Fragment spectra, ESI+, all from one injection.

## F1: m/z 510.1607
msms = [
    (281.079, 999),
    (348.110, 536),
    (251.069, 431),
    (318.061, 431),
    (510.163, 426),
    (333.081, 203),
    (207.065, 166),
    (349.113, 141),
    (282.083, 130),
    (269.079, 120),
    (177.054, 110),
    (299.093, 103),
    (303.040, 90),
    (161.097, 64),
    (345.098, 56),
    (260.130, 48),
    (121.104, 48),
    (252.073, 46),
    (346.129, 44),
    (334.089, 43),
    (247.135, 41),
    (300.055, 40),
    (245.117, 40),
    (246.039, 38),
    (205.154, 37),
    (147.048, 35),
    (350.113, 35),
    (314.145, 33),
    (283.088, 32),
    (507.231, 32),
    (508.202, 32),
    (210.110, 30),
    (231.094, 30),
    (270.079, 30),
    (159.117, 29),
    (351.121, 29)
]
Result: Ion C23H28NO12+, likely [M+H]+ of C23H27NO12; structure open. Retention time: 3.2 min.

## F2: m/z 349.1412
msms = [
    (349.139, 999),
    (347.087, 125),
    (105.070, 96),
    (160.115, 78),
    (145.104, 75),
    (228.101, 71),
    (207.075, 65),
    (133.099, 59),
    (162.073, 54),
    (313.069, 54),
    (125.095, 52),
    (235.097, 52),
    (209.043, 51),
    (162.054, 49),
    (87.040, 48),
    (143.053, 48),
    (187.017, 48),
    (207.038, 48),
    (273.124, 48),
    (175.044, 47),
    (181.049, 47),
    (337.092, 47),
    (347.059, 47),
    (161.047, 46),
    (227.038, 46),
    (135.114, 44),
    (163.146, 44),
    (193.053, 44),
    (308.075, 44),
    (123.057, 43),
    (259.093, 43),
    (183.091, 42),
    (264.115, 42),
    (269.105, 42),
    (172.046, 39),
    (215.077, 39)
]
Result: Best ion formula, uncertain: C20H22NaO4+. A better scan would help confirm this. Retention time: 3.2 min.

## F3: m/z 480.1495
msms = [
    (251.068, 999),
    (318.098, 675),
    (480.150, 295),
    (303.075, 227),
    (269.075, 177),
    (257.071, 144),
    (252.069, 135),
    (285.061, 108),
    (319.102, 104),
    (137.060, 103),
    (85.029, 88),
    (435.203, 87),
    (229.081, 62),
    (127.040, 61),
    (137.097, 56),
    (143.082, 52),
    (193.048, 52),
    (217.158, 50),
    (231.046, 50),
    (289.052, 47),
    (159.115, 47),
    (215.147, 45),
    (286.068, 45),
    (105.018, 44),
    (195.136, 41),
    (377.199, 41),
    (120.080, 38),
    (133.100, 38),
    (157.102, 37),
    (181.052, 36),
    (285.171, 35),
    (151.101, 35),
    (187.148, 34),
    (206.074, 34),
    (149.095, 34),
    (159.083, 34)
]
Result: Best ion formula, uncertain: C22H26NO11+. A better scan would help confirm this. Retention time: 3.3 min.

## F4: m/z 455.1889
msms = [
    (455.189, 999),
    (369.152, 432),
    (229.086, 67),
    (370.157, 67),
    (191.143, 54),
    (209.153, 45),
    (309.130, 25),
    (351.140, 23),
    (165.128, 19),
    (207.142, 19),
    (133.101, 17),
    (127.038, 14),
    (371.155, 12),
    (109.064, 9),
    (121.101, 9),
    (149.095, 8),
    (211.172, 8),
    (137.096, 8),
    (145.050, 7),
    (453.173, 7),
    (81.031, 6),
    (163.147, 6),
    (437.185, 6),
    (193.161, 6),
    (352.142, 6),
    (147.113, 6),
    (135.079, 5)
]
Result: Ion C20H32NaO10+, likely [M+Na]+ of C20H32O10; structure open. Retention time: 3.1 min.
Fragment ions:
  133.101 = C10H13+
  165.128 = C11H17O+
  191.143 = C13H19O+
  209.153 = C13H21O2+
  229.086 = C14H13O3+
  309.130 = C14H22NaO6+ (C6H10O4 lost)
  351.140 = C16H24NaO7+ (C4H8O3 lost)
  369.152 = C16H26NaO8+ (C4H6O2 lost)
  455.189 = precursor

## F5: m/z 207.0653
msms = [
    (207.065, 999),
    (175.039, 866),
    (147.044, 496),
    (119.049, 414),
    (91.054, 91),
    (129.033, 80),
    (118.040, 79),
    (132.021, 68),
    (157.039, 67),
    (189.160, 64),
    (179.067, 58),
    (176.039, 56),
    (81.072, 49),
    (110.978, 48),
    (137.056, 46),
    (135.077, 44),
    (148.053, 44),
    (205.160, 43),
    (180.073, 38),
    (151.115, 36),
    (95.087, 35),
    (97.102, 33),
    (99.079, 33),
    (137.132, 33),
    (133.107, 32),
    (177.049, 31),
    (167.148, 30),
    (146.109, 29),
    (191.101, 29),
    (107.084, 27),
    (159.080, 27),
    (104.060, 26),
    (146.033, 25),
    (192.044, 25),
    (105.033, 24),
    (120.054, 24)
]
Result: Ion formula C11H11O4+; adduct and structure open. A better scan would help confirm this. Retention time: 3.2 min.
Fragment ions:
  91.054 = C7H7+ (C4H4O4 lost)
  119.049 = C8H7O+ (C3H4O3 lost)
  129.033 = C9H5O+ (C2H6O3 lost)
  147.044 = C9H7O2+ (C2H4O2 lost)
  175.039 = C10H7O3+ (CH4O lost)
  207.065 = precursor
Ranked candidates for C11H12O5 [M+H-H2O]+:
  Sinapic acid, COc1cc(C=CC(=O)O)cc(OC)c1O, p=23%
  other, p=77%

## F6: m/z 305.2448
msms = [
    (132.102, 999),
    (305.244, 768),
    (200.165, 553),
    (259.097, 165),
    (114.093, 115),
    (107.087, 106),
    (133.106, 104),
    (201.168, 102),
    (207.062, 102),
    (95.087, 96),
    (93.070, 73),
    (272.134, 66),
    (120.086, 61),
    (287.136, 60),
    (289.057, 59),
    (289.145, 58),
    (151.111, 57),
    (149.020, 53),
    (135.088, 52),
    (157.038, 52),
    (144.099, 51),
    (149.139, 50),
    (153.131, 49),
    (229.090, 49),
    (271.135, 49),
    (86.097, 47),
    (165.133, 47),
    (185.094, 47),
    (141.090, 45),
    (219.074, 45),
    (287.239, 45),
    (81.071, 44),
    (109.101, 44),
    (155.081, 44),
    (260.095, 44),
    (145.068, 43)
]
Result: Ion C15H33N2O4+, likely [M+H]+ of C15H32N2O4; structure open. A better scan would help confirm this. Retention time: 3.3 min.
Fragment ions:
  86.097 = C5H12N+
  93.070 = C7H9+
  109.101 = C8H13+ (C7H20N2O4 lost)
  132.102 = C6H14NO2+ (C9H19NO2 lost)
  151.111 = C10H15O+ (C5H18N2O3 lost)
  155.081 = C7H11N2O2+ (C8H22O2 lost)
  200.165 = C11H22NO2+ (C4H11NO2 lost)
  305.244 = precursor

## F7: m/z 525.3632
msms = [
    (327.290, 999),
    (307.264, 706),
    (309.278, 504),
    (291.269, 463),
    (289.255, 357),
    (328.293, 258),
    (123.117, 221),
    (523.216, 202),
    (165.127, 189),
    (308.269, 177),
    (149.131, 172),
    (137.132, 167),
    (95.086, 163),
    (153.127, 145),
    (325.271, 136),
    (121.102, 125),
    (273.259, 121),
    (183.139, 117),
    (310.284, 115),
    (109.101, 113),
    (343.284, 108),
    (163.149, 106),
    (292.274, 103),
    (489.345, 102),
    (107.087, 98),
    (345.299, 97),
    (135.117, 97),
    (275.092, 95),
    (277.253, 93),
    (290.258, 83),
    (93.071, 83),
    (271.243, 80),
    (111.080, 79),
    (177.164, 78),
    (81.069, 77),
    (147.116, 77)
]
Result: Ion C26H53O10+, likely [M+H]+ of C26H52O10; structure open. Retention time: 3.3 min.

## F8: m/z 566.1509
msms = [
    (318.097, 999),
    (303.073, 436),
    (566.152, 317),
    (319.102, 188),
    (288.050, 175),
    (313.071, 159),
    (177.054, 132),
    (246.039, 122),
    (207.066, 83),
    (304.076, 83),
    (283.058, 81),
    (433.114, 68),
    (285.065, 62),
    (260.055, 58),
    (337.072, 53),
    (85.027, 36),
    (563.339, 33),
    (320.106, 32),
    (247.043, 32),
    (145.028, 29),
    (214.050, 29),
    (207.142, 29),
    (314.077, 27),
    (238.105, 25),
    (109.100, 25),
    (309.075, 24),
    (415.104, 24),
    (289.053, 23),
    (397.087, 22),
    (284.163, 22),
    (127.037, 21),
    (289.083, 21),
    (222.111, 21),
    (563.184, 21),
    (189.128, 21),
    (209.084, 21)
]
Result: Ion formula C25H28NO14+; adduct and structure open. A better scan would help confirm this. Retention time: 3.1 min.
Fragment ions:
  177.054 = C10H9O3+
  246.039 = C12H8NO5+
  260.055 = C13H10NO5+
  288.050 = C14H10NO6+
  303.073 = C15H13NO6+•
  313.071 = C17H13O6+
  318.097 = C16H16NO6+
  433.114 = C21H21O10+ (C4H7NO4 lost)
  566.152 = precursor

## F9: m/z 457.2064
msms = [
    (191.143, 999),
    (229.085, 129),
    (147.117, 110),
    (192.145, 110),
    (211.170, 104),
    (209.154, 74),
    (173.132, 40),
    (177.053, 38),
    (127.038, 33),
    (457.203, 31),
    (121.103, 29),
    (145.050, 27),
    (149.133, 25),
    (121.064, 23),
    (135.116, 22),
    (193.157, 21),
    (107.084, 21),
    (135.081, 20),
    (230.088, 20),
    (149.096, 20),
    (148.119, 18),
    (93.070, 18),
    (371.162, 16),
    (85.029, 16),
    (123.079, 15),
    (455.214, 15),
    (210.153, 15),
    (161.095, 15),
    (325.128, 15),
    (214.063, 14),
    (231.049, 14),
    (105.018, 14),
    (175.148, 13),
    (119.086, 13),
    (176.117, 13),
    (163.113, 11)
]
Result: Best ion formula, uncertain: C22H33O10+. Retention time: 3.3 min.
Fragment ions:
  147.117 = C11H15+
  191.143 = C13H19O+
  209.154 = C13H21O2+
  211.170 = C13H23O2+
  229.085 = C14H13O3+
  457.203 = precursor

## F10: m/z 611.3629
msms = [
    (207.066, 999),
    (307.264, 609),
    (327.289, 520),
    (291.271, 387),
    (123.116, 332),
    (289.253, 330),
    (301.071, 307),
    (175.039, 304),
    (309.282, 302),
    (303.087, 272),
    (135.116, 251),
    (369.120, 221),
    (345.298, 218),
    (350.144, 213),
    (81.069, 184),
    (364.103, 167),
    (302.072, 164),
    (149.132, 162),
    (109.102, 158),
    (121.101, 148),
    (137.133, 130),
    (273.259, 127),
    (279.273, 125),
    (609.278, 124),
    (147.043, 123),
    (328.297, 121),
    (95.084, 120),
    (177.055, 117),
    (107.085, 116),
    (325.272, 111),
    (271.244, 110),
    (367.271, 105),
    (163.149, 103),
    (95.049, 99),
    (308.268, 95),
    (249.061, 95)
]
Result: Low-mass fragments fit 149.132 C11H17+, 137.133 C10H17+, 123.116 C9H15+, 121.101 C9H13+, 107.085 C8H11+, 95.049 C6H7O+, 81.069 C6H9+. Retention time: 3.4 min.

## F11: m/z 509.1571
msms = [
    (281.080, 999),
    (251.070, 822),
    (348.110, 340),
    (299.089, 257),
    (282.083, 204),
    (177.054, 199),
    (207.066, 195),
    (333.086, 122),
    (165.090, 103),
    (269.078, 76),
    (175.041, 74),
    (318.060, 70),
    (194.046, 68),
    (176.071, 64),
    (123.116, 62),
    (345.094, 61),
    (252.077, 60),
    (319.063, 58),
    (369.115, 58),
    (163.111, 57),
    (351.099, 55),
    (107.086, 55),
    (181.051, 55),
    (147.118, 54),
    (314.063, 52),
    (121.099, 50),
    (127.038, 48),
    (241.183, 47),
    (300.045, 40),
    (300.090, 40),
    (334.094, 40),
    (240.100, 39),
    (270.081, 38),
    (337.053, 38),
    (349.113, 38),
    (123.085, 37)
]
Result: Low-mass fragments fit 163.111 C11H15O+, 107.086 C8H11+. Retention time: 3.2 min.

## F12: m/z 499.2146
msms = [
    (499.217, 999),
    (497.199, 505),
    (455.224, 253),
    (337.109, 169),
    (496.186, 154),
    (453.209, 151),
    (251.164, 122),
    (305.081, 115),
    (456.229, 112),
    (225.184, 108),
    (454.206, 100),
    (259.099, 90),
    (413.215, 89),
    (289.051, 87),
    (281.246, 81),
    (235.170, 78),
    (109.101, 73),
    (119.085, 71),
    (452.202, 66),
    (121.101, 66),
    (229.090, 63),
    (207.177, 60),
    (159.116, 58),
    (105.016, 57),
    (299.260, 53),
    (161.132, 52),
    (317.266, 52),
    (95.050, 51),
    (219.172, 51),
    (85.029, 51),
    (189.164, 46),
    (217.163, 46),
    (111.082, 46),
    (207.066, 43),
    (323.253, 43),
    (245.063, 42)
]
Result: Best ion formula, uncertain: C22H36NaO11+. A better scan would help confirm this. Retention time: 3.1 min.

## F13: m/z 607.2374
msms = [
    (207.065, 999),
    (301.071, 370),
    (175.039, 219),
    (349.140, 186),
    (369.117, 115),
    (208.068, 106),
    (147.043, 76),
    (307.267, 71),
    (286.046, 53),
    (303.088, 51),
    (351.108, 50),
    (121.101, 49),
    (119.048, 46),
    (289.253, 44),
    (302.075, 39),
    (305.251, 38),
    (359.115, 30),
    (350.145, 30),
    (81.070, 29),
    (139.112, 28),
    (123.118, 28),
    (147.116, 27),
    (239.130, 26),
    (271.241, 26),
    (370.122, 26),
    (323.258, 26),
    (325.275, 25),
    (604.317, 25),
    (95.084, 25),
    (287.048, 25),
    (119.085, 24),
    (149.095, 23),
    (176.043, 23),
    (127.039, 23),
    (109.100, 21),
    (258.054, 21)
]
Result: Ion C30H39O13+, likely [M+H]+ of C30H38O13; structure open. Retention time: 3.4 min.
Fragment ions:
  121.101 = C9H13+
  147.043 = C9H7O2+
  175.039 = C10H7O3+
  207.065 = C11H11O4+
  289.253 = C20H33O+
  301.071 = C16H13O6+
  351.108 = C17H19O8+
  369.117 = C17H21O9+

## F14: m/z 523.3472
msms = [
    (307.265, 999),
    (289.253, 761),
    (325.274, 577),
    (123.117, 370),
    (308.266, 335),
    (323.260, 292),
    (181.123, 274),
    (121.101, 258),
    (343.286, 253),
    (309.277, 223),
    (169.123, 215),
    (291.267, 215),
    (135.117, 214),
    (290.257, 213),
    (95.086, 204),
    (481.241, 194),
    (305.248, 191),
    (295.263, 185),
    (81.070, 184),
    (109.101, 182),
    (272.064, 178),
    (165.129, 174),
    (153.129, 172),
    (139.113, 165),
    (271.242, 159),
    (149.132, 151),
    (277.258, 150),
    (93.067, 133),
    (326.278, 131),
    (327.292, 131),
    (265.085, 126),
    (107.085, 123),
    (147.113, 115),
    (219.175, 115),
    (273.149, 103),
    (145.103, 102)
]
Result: Best ion formula, uncertain: C26H51O10+. Retention time: 3.4 min.

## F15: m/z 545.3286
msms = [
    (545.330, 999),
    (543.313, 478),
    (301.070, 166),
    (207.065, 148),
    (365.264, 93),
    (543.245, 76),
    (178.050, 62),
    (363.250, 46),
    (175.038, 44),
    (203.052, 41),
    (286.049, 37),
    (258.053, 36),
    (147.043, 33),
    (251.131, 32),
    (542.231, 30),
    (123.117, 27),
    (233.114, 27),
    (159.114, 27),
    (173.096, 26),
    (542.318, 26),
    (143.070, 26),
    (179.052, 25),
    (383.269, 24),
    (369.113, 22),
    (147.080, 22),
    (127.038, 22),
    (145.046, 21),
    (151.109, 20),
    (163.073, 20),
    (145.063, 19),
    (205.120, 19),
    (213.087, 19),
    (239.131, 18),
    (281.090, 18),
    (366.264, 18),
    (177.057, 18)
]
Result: Precursor loses C6H12O6 to 365.264. Low-mass fragments fit 123.117 C9H15+. Retention time: 3.4 min.

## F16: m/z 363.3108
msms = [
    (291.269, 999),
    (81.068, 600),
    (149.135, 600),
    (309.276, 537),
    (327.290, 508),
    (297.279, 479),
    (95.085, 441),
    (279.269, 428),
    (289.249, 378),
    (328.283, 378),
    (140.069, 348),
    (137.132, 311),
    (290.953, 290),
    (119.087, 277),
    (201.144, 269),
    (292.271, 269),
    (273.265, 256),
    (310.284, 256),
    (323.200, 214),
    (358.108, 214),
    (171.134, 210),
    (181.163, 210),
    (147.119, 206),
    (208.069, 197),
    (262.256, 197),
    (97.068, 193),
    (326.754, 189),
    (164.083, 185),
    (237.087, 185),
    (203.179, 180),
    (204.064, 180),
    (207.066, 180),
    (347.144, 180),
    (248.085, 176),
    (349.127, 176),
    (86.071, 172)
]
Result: Best ion formula, uncertain: C20H43O5+. Some main peaks are unassigned, so the spectrum may be mixed. Retention time: 3.3 min.

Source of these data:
Organism: Citrus sinensis
MS platform: maXis 4G
Preparation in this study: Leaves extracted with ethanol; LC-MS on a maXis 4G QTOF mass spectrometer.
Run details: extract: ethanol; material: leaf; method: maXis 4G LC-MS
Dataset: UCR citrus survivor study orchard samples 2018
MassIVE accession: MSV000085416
